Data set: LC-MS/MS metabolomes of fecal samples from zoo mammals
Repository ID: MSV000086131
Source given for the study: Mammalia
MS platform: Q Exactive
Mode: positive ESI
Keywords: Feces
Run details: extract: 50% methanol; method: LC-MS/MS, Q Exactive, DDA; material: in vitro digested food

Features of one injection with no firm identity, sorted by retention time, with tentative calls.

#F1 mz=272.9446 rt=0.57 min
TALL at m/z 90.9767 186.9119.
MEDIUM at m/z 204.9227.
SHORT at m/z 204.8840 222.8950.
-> Likely inorganic or metal-containing ion.

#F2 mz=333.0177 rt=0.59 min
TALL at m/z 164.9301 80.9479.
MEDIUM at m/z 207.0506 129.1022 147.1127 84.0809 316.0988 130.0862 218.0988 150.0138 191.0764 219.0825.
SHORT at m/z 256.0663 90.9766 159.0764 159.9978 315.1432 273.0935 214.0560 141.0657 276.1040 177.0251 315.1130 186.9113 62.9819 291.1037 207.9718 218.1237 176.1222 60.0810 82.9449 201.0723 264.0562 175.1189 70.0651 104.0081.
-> Small ions: 130.0862 C6H12NO2+, 129.1022 C6H13N2O+, 84.0809 C5H10N+. Formula: undetermined. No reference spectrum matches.

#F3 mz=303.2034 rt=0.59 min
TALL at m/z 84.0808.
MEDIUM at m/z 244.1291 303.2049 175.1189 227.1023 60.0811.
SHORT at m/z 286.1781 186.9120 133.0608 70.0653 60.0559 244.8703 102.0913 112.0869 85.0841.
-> Neutral losses: C3H9N to 244.1291. Formula candidates: C13H27N4O4+, score 0.56. If right, neutral C13H26N4O4, [M+H]+. Assuming C13H27N4O4+: fragments: 244.1291 C10H18N3O4+, 175.1189 C6H15N4O2+, 133.0608 C4H9N2O3+, 84.0808 C5H10N+, 60.0811 C3H10N+. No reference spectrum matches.
